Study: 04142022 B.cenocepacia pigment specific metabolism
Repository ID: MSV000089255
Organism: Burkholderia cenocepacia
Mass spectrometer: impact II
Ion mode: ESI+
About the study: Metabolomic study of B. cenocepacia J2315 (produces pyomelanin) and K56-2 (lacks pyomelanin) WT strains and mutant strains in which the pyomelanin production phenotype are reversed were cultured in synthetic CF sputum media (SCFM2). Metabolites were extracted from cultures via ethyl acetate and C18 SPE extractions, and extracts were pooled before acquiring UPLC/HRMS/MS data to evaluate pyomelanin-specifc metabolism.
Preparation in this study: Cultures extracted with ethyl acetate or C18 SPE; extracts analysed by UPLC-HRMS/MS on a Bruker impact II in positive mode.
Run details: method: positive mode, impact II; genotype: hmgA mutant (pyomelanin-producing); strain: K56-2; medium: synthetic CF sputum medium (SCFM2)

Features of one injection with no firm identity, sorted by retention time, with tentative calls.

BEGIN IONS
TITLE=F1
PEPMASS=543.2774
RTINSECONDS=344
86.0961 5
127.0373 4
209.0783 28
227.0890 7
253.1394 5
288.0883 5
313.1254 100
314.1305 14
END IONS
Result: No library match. No confident formula. Fragments with one fitting formula: 86.0961 C5H12N+.

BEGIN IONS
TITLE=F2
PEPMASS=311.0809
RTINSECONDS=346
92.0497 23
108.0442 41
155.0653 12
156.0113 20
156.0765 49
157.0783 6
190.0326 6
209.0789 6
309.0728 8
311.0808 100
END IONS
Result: [M+H]+ of C12H14N4O4S, probably Sulfadimethoxine, COc1cc(NS(=O)(=O)c2ccc(N)cc2)nc(OC)n1. Class: Benzene and substituted derivatives.
Chance of each structure for C12H14N4O4S [M+H]+: Sulfadimethoxine, COc1cc(NS(=O)(=O)c2ccc(N)cc2)nc(OC)n1, p=0.76; sulphamoprine, COc1cc(OC)nc(NS(=O)(=O)c2ccc(N)cc2)n1, p=0.09; Sulfadoxine, COc1ncnc(NS(=O)(=O)c2ccc(N)cc2)c1OC, p=0.05; other, p=0.10
Peak formulas, by exact mass: 92.0497 = C6H6N+; 108.0442 = C6H6NO+; 156.0113 = C6H6NO2S+ (C6H9N3O2 lost); 156.0765 = C6H10N3O2+ (C6H5NO2S lost); 190.0326 = C10H8NOS+ (C2H7N3O3 lost); 209.0789 = C9H11N3O3+•; 311.0808 = precursor

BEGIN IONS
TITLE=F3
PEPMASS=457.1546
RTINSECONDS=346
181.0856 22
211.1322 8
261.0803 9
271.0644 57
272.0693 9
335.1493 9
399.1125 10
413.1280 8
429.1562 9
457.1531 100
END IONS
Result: C22H25N4O5S+; most likely C22H24N4O5S as [M+H]+. No structure assigned.
Peak formulas, by exact mass: 181.0856 = C10H13O3+; 211.1322 = C12H19O3+; 261.0803 = C12H13N4OS+ (C10H12O4 lost); 271.0644 = C13H11N4OS+ (C9H14O4 lost); 335.1493 = C19H19N4O2+ (C3H6O3S lost); 399.1125 = C19H19N4O4S+ (C3H6O lost); 413.1280 = C20H21N4O4S+ (C2H4O lost); 457.1531 = precursor

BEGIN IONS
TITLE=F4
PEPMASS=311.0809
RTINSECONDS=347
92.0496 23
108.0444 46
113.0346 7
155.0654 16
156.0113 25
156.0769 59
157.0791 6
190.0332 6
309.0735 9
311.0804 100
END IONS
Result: [M+H]+ of C12H14N4O4S, probably Sulfadimethoxine, COc1cc(NS(=O)(=O)c2ccc(N)cc2)nc(OC)n1.
Chance of each structure for C12H14N4O4S [M+H]+: Sulfadimethoxine, COc1cc(NS(=O)(=O)c2ccc(N)cc2)nc(OC)n1, p=0.76; sulphamoprine, COc1cc(OC)nc(NS(=O)(=O)c2ccc(N)cc2)n1, p=0.09; Sulfadoxine, COc1ncnc(NS(=O)(=O)c2ccc(N)cc2)c1OC, p=0.05; other, p=0.10
Peak formulas, by exact mass: 92.0496 = C6H6N+; 108.0444 = C6H6NO+; 113.0346 = C4H5N2O2+ (C8H10N2O2S lost); 156.0113 = C6H6NO2S+ (C6H9N3O2 lost); 156.0769 = C6H10N3O2+ (C6H5NO2S lost)

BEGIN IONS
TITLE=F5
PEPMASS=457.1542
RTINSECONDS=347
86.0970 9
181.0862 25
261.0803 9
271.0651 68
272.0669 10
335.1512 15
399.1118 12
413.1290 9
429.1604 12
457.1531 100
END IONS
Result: C22H25N4O5S+; most likely C22H24N4O5S as [M+H]+. No structure assigned.
Peak formulas, by exact mass: 86.0970 = C5H12N+; 181.0862 = C10H13O3+; 261.0803 = C12H13N4OS+ (C10H12O4 lost); 271.0651 = C13H11N4OS+ (C9H14O4 lost); 399.1118 = C19H19N4O4S+ (C3H6O lost); 429.1604 = C21H25N4O4S+ (CO lost); 457.1531 = precursor

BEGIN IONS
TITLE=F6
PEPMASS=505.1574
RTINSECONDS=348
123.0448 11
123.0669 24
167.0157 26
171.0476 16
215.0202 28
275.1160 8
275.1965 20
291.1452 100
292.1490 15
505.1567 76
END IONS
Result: Ion formula probably C23H29N4O5S2+.
Peak formulas, by exact mass: 123.0448 = C7H7O2+; 123.0669 = C5H7N4+; 167.0157 = C8H7O2S+; 171.0476 = C8H11O2S+; 505.1567 = precursor

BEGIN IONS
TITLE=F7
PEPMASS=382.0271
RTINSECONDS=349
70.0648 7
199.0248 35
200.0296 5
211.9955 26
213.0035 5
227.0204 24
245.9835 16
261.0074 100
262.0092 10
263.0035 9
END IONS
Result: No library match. No confident formula. Fragments with one fitting formula: 70.0648 C4H8N+.

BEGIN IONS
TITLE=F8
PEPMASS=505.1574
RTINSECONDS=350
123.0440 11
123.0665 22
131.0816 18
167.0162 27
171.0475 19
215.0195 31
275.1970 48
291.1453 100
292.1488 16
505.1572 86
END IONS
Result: Ion formula probably C23H29N4O5S2+.
Peak formulas, by exact mass: 123.0440 = C7H7O2+; 123.0665 = C5H7N4+; 131.0816 = C5H11N2O2+; 167.0162 = C8H7O2S+; 171.0475 = C8H11O2S+; 505.1572 = precursor

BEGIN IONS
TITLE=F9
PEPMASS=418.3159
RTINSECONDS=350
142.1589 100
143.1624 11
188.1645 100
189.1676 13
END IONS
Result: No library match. Formula candidates: C22H44NO6+ 0.67. Under C22H44NO6+: fragment formulas: 188.1645 C10H22NO2+, 142.1589 C9H20N+.

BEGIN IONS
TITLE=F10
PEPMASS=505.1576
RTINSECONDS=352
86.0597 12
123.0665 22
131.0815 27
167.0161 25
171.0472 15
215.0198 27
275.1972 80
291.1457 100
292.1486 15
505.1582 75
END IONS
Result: Ion formula probably C23H29N4O5S2+.
Peak formulas, by exact mass: 86.0597 = C4H8NO+; 123.0665 = C5H7N4+; 131.0815 = C5H11N2O2+; 167.0161 = C8H7O2S+; 171.0472 = C8H11O2S+; 291.1457 = C14H19N4O3+; 505.1582 = precursor

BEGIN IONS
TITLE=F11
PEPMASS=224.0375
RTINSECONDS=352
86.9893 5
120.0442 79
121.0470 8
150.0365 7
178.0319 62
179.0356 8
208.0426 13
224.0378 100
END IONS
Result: [M+H]+ of C10H9NO3S; best candidate, uncertain: Dihydroaeruginoic acid, O=C(O)C1CSC(c2ccccc2O)=N1.
Chance of each structure for C10H9NO3S [M+H]+: Dihydroaeruginoic acid, O=C(O)C1CSC(c2ccccc2O)=N1, p=0.61; O=C(O)C1CSC(c2ccc(O)cc2)=N1, p=0.04; other, p=0.35
Peak formulas, by exact mass: 86.9893 = C3H3OS+ (C7H7NO2 lost); 120.0442 = C7H6NO+ (C3H4O2S lost); 150.0365 = C8H8NS+ (C2H2O3 lost); 178.0319 = C9H8NOS+ (CH2O2 lost); 224.0378 = precursor

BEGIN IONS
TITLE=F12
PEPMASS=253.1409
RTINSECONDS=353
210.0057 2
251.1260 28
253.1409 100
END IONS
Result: C12H22NaO4+; most likely C12H22O4 as [M+Na]+. No structure assigned.

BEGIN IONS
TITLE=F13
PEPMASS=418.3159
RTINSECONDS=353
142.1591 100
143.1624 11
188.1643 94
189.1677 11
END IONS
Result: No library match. Formula candidates: C22H44NO6+ 0.66. Under C22H44NO6+: assigned ions: 188.1643 C10H22NO2+, 142.1591 C9H20N+.

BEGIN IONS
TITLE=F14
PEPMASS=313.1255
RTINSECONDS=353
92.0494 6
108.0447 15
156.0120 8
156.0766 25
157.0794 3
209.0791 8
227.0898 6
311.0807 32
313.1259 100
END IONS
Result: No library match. No confident formula. Fragments with one fitting formula: 156.0766 C6H10N3O2+, 108.0447 C6H6NO+, 92.0494 C6H6N+.

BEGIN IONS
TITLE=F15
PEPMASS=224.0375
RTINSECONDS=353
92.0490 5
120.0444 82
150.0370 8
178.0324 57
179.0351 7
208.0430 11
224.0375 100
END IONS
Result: [M+H]+ of C10H9NO3S; best candidate, uncertain: Dihydroaeruginoic acid, O=C(O)C1CSC(c2ccccc2O)=N1. Class: Carboxylic acids and derivatives.
Chance of each structure for C10H9NO3S [M+H]+: Dihydroaeruginoic acid, O=C(O)C1CSC(c2ccccc2O)=N1, p=0.61; O=C(O)C1CSC(c2ccc(O)cc2)=N1, p=0.04; other, p=0.35
Peak formulas, by exact mass: 92.0490 = C6H6N+ (C4H4O3S lost); 120.0444 = C7H6NO+ (C3H4O2S lost); 150.0370 = C8H8NS+ (C2H2O3 lost); 178.0324 = C9H8NOS+ (CH2O2 lost); 224.0375 = precursor

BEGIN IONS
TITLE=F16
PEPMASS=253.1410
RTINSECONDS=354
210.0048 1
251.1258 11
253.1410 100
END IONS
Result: C12H22NaO4+; most likely C12H22O4 as [M+Na]+. No structure assigned.

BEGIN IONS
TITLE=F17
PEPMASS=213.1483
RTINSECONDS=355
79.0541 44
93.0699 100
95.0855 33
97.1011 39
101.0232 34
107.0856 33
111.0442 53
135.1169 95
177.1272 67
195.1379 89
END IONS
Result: The ion is C12H21O3+. A better scan would help confirm this.
Peak formulas, by exact mass: 79.0541 = C6H7+ (C6H14O3 lost); 93.0699 = C7H9+ (C5H12O3 lost); 95.0855 = C7H11+ (C5H10O3 lost); 97.1011 = C7H13+ (C5H8O3 lost); 101.0232 = C4H5O3+ (C8H16 lost); 107.0856 = C8H11+ (C4H10O3 lost); 111.0442 = C6H7O2+ (C6H14O lost); 135.1169 = C10H15+ (C2H6O3 lost); 177.1272 = C12H17O+ (2 H2O lost); 195.1379 = C12H19O2+ (H2O lost)

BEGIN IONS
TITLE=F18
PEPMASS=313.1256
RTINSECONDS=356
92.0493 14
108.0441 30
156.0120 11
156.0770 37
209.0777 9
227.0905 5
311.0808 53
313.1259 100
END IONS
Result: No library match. No confident formula. Fragments with one fitting formula: 156.0770 C6H10N3O2+, 108.0441 C6H6NO+, 92.0493 C6H6N+.

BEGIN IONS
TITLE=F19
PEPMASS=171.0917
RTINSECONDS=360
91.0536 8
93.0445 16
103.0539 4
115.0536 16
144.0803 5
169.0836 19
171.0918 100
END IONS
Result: C11H11N2+; most likely C11H10N2 as [M+H]+. No structure assigned.
Peak formulas, by exact mass: 91.0536 = C7H7+ (C4H4N2 lost); 93.0445 = C5H5N2+ (C6H6 lost); 103.0539 = C8H7+ (C3H4N2 lost); 115.0536 = C9H7+ (C2H4N2 lost); 144.0803 = C10H10N+ (HCN lost); 171.0918 = precursor

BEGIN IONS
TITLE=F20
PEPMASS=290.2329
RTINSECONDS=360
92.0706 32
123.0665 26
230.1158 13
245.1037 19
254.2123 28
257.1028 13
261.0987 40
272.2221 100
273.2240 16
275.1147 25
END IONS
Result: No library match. No confident formula. Losses from the precursor: H2O to 272.2221, 2 H2O to 254.2123. Fragments with one fitting formula: 123.0665 C5H7N4+, 92.0706 C3H10NO2+.

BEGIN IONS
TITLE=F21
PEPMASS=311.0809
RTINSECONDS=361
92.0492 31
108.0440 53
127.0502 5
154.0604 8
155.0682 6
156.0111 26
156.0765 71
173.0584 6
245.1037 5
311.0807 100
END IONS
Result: [M+H]+ of C12H14N4O4S, probably Sulfadimethoxine, COc1cc(NS(=O)(=O)c2ccc(N)cc2)nc(OC)n1.
Chance of each structure for C12H14N4O4S [M+H]+: Sulfadimethoxine, COc1cc(NS(=O)(=O)c2ccc(N)cc2)nc(OC)n1, p=0.78; sulphamoprine, COc1cc(OC)nc(NS(=O)(=O)c2ccc(N)cc2)n1, p=0.09; Sulfadoxine, COc1ncnc(NS(=O)(=O)c2ccc(N)cc2)c1OC, p=0.05; other, p=0.08
Peak formulas, by exact mass: 92.0492 = C6H6N+; 108.0440 = C6H6NO+; 127.0502 = C5H7N2O2+ (C7H8N2O2S lost); 154.0604 = C6H8N3O2+ (C6H7NO2S lost); 156.0111 = C6H6NO2S+ (C6H9N3O2 lost); 156.0765 = C6H10N3O2+ (C6H5NO2S lost); 245.1037 = C12H13N4O2+ (H2O2S lost); 311.0807 = precursor

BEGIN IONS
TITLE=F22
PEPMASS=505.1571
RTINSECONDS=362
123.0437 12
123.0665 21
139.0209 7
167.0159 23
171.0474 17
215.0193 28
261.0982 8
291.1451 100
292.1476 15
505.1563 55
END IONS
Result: Ion formula probably C23H29N4O5S2+.
Peak formulas, by exact mass: 123.0437 = C7H7O2+; 123.0665 = C5H7N4+; 139.0209 = C7H7OS+; 167.0159 = C8H7O2S+; 171.0474 = C8H11O2S+; 505.1563 = precursor

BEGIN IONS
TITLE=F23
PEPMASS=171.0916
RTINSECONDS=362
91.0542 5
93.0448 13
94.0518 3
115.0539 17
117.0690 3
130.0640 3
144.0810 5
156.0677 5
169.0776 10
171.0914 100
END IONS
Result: [M+H]+ of C11H10N2, probably 2-benzylpyrazine, c1ccc(Cc2cnccn2)cc1.
Chance of each structure for C11H10N2 [M+H]+: 2-benzylpyrazine, c1ccc(Cc2cnccn2)cc1, p=0.75; other, p=0.25
Peak formulas, by exact mass: 91.0542 = C7H7+ benzyl/tropylium; 93.0448 = C5H5N2+ (C6H6 lost); 94.0518 = C5H6N2+•; 115.0539 = C9H7+ (C2H4N2 lost); 117.0690 = C9H9+ (C2H2N2 lost); 144.0810 = C10H10N+ (HCN lost); 156.0677 = C10H8N2+•; 171.0914 = precursor

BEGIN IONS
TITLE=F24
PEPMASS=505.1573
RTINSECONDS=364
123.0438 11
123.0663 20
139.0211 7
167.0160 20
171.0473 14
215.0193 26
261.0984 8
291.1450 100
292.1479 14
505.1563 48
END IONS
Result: Ion formula probably C23H29N4O5S2+.
Peak formulas, by exact mass: 123.0438 = C7H7O2+; 123.0663 = C5H7N4+; 139.0211 = C7H7OS+; 167.0160 = C8H7O2S+; 171.0473 = C8H11O2S+; 505.1563 = precursor

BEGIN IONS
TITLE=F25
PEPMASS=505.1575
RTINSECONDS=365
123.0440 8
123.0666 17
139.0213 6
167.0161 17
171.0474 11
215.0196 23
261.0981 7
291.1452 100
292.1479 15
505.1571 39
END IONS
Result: Ion formula probably C23H29N4O5S2+.
Peak formulas, by exact mass: 123.0440 = C7H7O2+; 123.0666 = C5H7N4+; 139.0213 = C7H7OS+; 167.0161 = C8H7O2S+; 171.0474 = C8H11O2S+; 505.1571 = precursor

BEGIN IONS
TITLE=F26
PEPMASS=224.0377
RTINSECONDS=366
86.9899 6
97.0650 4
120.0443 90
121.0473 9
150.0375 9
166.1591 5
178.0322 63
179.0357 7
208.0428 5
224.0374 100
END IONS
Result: [M+H]+ of C10H9NO3S; best candidate, uncertain: Dihydroaeruginoic acid, O=C(O)C1CSC(c2ccccc2O)=N1.
Chance of each structure for C10H9NO3S [M+H]+: Dihydroaeruginoic acid, O=C(O)C1CSC(c2ccccc2O)=N1, p=0.61; O=C(O)C1CSC(c2ccc(O)cc2)=N1, p=0.04; other, p=0.35
Peak formulas, by exact mass: 86.9899 = C3H3OS+ (C7H7NO2 lost); 120.0443 = C7H6NO+ (C3H4O2S lost); 150.0375 = C8H8NS+ (C2H2O3 lost); 178.0322 = C9H8NOS+ (CH2O2 lost); 224.0374 = precursor

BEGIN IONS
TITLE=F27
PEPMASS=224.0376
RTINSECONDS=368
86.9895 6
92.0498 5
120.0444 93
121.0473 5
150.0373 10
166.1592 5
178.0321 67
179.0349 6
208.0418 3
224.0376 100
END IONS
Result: [M+H]+ of C10H9NO3S; best candidate, uncertain: Dihydroaeruginoic acid, O=C(O)C1CSC(c2ccccc2O)=N1.
Chance of each structure for C10H9NO3S [M+H]+: Dihydroaeruginoic acid, O=C(O)C1CSC(c2ccccc2O)=N1, p=0.61; O=C(O)C1CSC(c2ccc(O)cc2)=N1, p=0.04; other, p=0.35
Peak formulas, by exact mass: 86.9895 = C3H3OS+ (C7H7NO2 lost); 92.0498 = C6H6N+ (C4H4O3S lost); 120.0444 = C7H6NO+ (C3H4O2S lost); 150.0373 = C8H8NS+ (C2H2O3 lost); 178.0321 = C9H8NOS+ (CH2O2 lost); 224.0376 = precursor

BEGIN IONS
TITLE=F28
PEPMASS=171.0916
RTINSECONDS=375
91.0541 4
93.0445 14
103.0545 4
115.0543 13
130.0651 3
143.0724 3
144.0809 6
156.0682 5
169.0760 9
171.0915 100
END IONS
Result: [M+H]+ of C11H10N2, probably 2-benzylpyrazine, c1ccc(Cc2cnccn2)cc1.
Chance of each structure for C11H10N2 [M+H]+: 2-benzylpyrazine, c1ccc(Cc2cnccn2)cc1, p=0.75; other, p=0.25
Peak formulas, by exact mass: 91.0541 = C7H7+ benzyl/tropylium; 93.0445 = C5H5N2+ (C6H6 lost); 103.0545 = C8H7+ (C3H4N2 lost); 115.0543 = C9H7+ (C2H4N2 lost); 130.0651 = C9H8N+ (C2H3N lost); 143.0724 = C10H9N+•; 144.0809 = C10H10N+ (HCN lost); 156.0682 = C10H8N2+•; 171.0915 = precursor

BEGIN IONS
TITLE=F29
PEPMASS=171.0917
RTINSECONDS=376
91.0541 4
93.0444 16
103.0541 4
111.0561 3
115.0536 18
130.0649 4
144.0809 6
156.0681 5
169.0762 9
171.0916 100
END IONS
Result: [M+H]+ of C11H10N2, probably 2-benzylpyrazine, c1ccc(Cc2cnccn2)cc1.
Chance of each structure for C11H10N2 [M+H]+: 2-benzylpyrazine, c1ccc(Cc2cnccn2)cc1, p=0.74; other, p=0.26
Peak formulas, by exact mass: 91.0541 = C7H7+ benzyl/tropylium; 93.0444 = C5H5N2+ (C6H6 lost); 103.0541 = C8H7+ (C3H4N2 lost); 115.0536 = C9H7+ (C2H4N2 lost); 130.0649 = C9H8N+ (C2H3N lost); 144.0809 = C10H10N+ (HCN lost); 156.0681 = C10H8N2+•; 171.0916 = precursor

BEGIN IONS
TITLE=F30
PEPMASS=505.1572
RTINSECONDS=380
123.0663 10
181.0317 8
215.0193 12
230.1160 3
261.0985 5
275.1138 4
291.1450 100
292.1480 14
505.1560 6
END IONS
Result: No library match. Formula candidates: C23H29N4O5S2+ 0.14. Fragments with one fitting formula: 123.0663 C5H7N4+.
